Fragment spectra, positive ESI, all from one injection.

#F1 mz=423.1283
strong (>30%): 291.0848 [C15H15O6+]
medium (5-30%): 291.0378 [C10H11O10+] 292.0793 139.0400 [C7H7O3+] 273.0735 [C15H13O5+] 123.0324 139.0170 223.1050
weak (<5%): 151.0410 359.2419
What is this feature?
Tentative composition C20H23O10+. Confidence 0.85. RT 1.9 min.
Ranked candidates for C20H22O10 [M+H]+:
OCC1OC(Oc2cc(O)c3c(c2)OC(c2ccc(O)c(O)c2)C(O)C3)C(O)C1O, p=6%
Oc1cc(O)c2c(c1)OC(c1ccc(O)c(O)c1)C(OC1OCC(O)C(O)C1O)C2, p=3%
Oc1ccc(C2Oc3c(c(O)cc(O)c3C3OCC(O)C(O)C3O)CC2O)cc1O, p=3%
something else, p=88%

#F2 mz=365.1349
strong (>30%): 365.1375 [precursor]
medium (5-30%): 303.1354 [C19H20NaO2+] 363.0522 105.0334 [C7H5O+] 363.1554 258.0680
Annotation?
Tentative composition C20H22NaO5+. Confidence 0.65. RT 2.0 min.
Ranked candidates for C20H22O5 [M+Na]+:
Di(propylene glycol) dibenzoate, CC(COCC(C)OC(=O)c1ccccc1)OC(=O)c1ccccc1, p=9%
2-(2-benzoyloxypropoxy)propyl benzoate, CC(COC(=O)c1ccccc1)OCC(C)OC(=O)c1ccccc1, p=6%
something else, p=85%

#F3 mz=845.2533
strong (>30%): 291.0884 [C15H15O6+] 423.1420
medium (5-30%): 808.0151 359.9103 123.0411 348.9666 537.1966 292.0299 479.0749 357.0128
Best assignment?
Tentative composition C40H45O20+. This ion alone may not settle the call. Confidence 0.63. RT 2.0 min.

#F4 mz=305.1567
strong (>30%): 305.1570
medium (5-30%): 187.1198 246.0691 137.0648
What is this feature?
Ion formula C12H26NaO7+; adduct and structure open. This ion alone may not settle the call. RT 2.0 min.

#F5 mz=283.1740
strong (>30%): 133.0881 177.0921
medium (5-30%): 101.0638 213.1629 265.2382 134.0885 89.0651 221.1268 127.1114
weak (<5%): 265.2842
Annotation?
Ion formula C12H27O7+; adduct and structure open. A better scan would help confirm this. Much of the strong signal is not assigned to this ion. RT 2.1 min.

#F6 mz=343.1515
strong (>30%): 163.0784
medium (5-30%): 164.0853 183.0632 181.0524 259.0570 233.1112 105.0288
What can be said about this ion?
Ion formula C20H23O5+; adduct and structure open. A better scan would help confirm this. Much of the strong signal is not assigned to this ion. RT 2.1 min.

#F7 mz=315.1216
strong (>30%): 149.0586 [C9H9O2+]
medium (5-30%): 150.0617 281.1095 149.0327 209.0808 [C11H13O4+] 151.0665 194.0600 182.0583 203.0724 [C12H11O3+] 299.1202
Annotation?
[M+H]+ of C18H18O5; a weak lead is Diethylene glycol dibenzoate, O=C(OCCOCCOC(=O)c1ccccc1)c1ccccc1 or something close to it. Confidence 0.57. RT 2.2 min.
Ranked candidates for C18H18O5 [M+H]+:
Diethylene glycol dibenzoate, O=C(OCCOCCOC(=O)c1ccccc1)c1ccccc1, p=43%
something else, p=57%

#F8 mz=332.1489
strong (>30%): 149.0602 [C9H9O2+] 149.0422
medium (5-30%): 176.1010 150.0025 228.1898
weak (<5%): 179.0807
Best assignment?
Tentative composition C18H22NO5+. A better scan would help confirm this. Confidence 0.87. RT 2.2 min.

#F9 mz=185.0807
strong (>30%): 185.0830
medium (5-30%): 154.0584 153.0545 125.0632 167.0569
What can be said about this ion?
C9H13O4+; most likely C9H12O4 as [M+H]+. No structure assigned. RT 2.2 min.

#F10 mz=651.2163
strong (>30%): 337.1038
medium (5-30%): 338.0877 338.1111 339.1261 337.0239 431.0800 [C24H15O8+] 339.0847
weak (<5%): 85.0247 [C2H6NaO2+] 351.0945 371.1842
Best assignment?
Tentative composition C36H36NaO10+. A better scan would help confirm this. Confidence 0.89. RT 2.2 min.

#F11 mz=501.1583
strong (>30%): 501.1540 [precursor]
medium (5-30%): 265.1045 167.0626 207.0924 183.0651 [C9H11O4+] 402.0957 301.1581 263.1181 281.0486 366.1619
What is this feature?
[M+Na]+ of C20H30O13; a weak lead is Kelampayoside A, COc1cc(OC2OC(COC3OCC(O)(CO)C3O)C(O)C(O)C2O)cc(OC)c1OC or something close to it. This ion alone may not settle the call. Confidence 0.53. RT 2.2 min.

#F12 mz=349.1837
strong (>30%): 349.1815 [precursor]
medium (5-30%): 185.0809 [C9H13O4+]
weak (<5%): 153.0548 [C8H9O3+] 153.0265 171.0688 227.0874 253.0772 329.1989 293.1119 211.0774
Which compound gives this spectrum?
Likely heptaethylene glycol, OCCOCCOCCOCCOCCOCCOCCO (C14H30O8, [M+Na]+). This ion alone may not settle the call. Confidence 0.86. RT 2.3 min.

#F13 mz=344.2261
strong (>30%): 327.2003 [C14H31O8+]
medium (5-30%): 163.0722 105.0358 133.0896 344.2309 [precursor] 328.1635 328.2068 198.1068 89.0568 90.0656
Annotation?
Best structure, with high confidence: heptaethylene glycol, OCCOCCOCCOCCOCCOCCOCCO (C14H30O8, [M+NH4]+). A better scan would help confirm this. Confidence 0.91. RT 2.3 min.
Ranked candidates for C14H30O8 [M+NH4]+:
heptaethylene glycol, OCCOCCOCCOCCOCCOCCOCCO, p=91%
something else, p=9%

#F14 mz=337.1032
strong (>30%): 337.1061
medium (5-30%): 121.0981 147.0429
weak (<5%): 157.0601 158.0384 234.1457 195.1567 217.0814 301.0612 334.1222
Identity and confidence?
Ion formula C18H18NaO5+; adduct and structure open. This ion alone may not settle the call. RT 2.3 min.

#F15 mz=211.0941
strong (>30%): 149.0602 [C9H9O2+ from *CCOC(=O)c1ccccc1] 105.0333 [C7H5O+ benzoyl]
medium (5-30%): 149.0415 99.0464 161.9998 195.0437 150.0576 113.0521 163.0621 126.9648
What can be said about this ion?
Likely 2-(2-Hydroxyethoxy)ethyl benzoate, O=C(OCCOCCO)c1ccccc1 (C11H14O4, [M+H]+). Class: Benzene and substituted derivatives. A better scan would help confirm this. Confidence 0.77. RT 2.4 min.
Ranked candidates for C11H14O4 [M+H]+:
2-(2-Hydroxyethoxy)ethyl benzoate, O=C(OCCOCCO)c1ccccc1, p=77%
something else, p=23%

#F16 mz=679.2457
strong (>30%): 365.1397 365.1076 337.1055 366.1302
medium (5-30%): 339.1393 508.1798 441.1106 337.0563 435.1747 494.0785 [C27H16N3O5S+]
Identity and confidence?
Tentative composition C35H35N8O5S+. A better scan would help confirm this. Confidence 0.67. RT 2.4 min.
Ranked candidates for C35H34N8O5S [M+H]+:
[C-]#[N+]C(=Cc1cc2c(s1)-c1ccc(N(C)CCOC(=O)NCc3ccc(COc4nc(N)nc5nc[nH]c45)cc3)cc1C2(C)C)C(=O)OC, p=24%
COC(=O)C(C#N)=Cc1cc2c(s1)-c1ccc(N(C)CCOC(=O)NCc3ccc(COc4nc(N)nc5nc[nH]c45)cc3)cc1C2(C)C, p=7%
something else, p=69%

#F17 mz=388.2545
strong (>30%): 371.2256 [C16H35O9+] 207.1350
medium (5-30%): 372.2403 95.0864 [C7H11+] 133.0878 123.0834 372.2009 208.1389 283.1792 95.0601
Annotation?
Ion formula C16H38NO9+; adduct and structure open. Class: Organooxygen compounds. A better scan would help confirm this. Confidence 0.98. RT 2.4 min.

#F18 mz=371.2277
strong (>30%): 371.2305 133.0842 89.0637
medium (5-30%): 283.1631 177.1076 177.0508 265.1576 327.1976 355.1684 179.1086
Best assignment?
Tentative composition C16H35O9+. Much of the strong signal is not assigned to this ion. RT 2.4 min.

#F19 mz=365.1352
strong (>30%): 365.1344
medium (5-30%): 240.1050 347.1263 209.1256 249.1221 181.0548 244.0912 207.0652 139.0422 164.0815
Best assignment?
Ion formula C20H22NaO5+; adduct and structure open. This ion alone may not settle the call. RT 2.5 min.

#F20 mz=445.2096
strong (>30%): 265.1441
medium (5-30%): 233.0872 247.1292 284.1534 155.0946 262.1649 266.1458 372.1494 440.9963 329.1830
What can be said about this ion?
Ion formula C21H33O10+; adduct and structure open. A better scan would help confirm this. Much of the strong signal is not assigned to this ion. RT 2.5 min.

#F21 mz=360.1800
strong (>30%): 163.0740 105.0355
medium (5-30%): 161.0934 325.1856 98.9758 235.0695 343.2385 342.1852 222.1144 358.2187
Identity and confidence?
Tentative composition C20H26NO5+. RT 2.5 min.

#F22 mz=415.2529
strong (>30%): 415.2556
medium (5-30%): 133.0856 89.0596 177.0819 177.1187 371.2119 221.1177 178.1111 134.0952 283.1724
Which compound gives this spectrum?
Ion formula C18H39O10+; adduct and structure open. A better scan would help confirm this. RT 2.6 min.

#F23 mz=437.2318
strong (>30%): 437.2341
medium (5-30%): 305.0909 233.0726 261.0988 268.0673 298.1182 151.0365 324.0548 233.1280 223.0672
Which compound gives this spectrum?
Tentative composition C18H38NaO10+. This ion alone may not settle the call. RT 2.6 min.

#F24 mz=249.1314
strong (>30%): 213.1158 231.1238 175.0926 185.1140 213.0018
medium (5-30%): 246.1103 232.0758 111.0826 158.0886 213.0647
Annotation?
Ion formula C11H21O6+; adduct and structure open. A better scan would help confirm this. Much of the strong signal is not assigned to this ion. RT 2.6 min.

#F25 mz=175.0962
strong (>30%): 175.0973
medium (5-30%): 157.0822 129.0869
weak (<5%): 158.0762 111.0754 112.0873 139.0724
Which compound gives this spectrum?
C8H15O4+; most likely C8H14O4 as [M+H]+. No structure assigned. RT 2.6 min.

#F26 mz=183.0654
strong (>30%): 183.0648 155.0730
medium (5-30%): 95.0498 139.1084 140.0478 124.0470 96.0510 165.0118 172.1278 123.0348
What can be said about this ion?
C9H11O4+; most likely C9H10O4 as [M+H]+. No structure assigned. RT 2.6 min.

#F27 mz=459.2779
strong (>30%): 459.2765 [precursor] 177.1127 [C8H17O4+ from *CCOCCOCCOCCO] 133.0879
medium (5-30%): 89.0595 [C4H9O2+ from *CCOCCO] 133.0497 [C5H9O4+] 179.1141 371.2364 283.1738 [C12H27O7+ from *OCCOCCOCCOCCOCCOCCO] 177.0604 221.1356
Which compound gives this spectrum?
Likely decaethylene glycol, OCCOCCOCCOCCOCCOCCOCCOCCOCCOCCO (C20H42O11, [M+H]+). Class: Organooxygen compounds. Confidence 0.83. RT 2.7 min.
Ranked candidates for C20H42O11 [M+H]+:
decaethylene glycol, OCCOCCOCCOCCOCCOCCOCCOCCOCCOCCO, p=83%
something else, p=17%

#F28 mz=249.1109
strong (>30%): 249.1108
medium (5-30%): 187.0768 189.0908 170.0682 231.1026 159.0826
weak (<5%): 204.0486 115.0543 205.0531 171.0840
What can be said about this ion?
Tentative composition C14H17O4+. RT 2.7 min.

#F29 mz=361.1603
strong (>30%): 207.1036 [C12H15O3+] 163.0776 161.0609 [C10H9O2+] 331.1552 [C19H23O5+] 287.1329 189.0905 [C12H13O2+]
medium (5-30%): 313.1465 [C19H21O4+] 331.1299 314.1507 137.0600 [C8H9O2+]
Which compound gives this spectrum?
Tentative composition C20H25O6+. A better scan would help confirm this. Confidence 0.78. RT 2.7 min.
Ranked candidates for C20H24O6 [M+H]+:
Dibenzo-18-crown-6, c1ccc2c(c1)OCCOCCOc1ccccc1OCCOCCO2, p=9%
Isolariciresinol, COc1cc(C2c3cc(O)c(OC)cc3CC(CO)C2CO)ccc1O, p=5%
something else, p=86%

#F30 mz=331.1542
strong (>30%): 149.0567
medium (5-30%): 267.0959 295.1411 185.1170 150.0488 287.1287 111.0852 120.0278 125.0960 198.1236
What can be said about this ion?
Tentative composition C19H23O5+. A better scan would help confirm this. Much of the strong signal is not assigned to this ion. RT 2.7 min.

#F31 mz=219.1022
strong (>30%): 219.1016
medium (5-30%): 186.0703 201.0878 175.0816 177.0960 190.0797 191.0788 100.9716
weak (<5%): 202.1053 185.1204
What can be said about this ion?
Tentative composition C13H15O3+. A better scan would help confirm this. RT 2.7 min.

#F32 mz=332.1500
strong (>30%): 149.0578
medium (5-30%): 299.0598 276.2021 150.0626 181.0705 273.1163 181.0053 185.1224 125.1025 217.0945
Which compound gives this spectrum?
Tentative composition C18H22NO5+. A better scan would help confirm this. Much of the strong signal is not assigned to this ion. RT 2.7 min.

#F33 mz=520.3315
strong (>30%): 520.3305 [precursor] 503.3074 [C22H47O12+]
medium (5-30%): 177.1110 [C8H17O4+] 133.0859 [C6H13O3+] 504.3022 [C21H46NO12+] 221.1378 [C10H21O5+]
weak (<5%): 518.2211 281.1369 [C15H21O5+] 306.1030 [C8H20NO11+] 459.3024
Which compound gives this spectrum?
Tentative composition C22H50NO12+. Confidence 0.57. RT 2.8 min.

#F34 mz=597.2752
strong (>30%): 289.1649 [C14H25O6+] 253.1449 [C14H21O4+] 235.1313 [C14H19O3+] 271.1543 [C14H23O5+]
medium (5-30%): 290.1663 337.1079 147.0623 283.1536 [C15H23O5+] 272.1429 217.1214 [C14H17O2+]
What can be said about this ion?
C26H45O15+; most likely C26H44O15 as [M+H]+. No structure assigned. A better scan would help confirm this. Confidence 0.88. RT 2.8 min.

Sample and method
Source: Homo sapiens
MS platform: maXis
Treatment: decomposition of donor body outdoors
Method: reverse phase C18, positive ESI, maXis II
Clinical group: deceased
Material: skin swab
Extract: 80% methanol
Study: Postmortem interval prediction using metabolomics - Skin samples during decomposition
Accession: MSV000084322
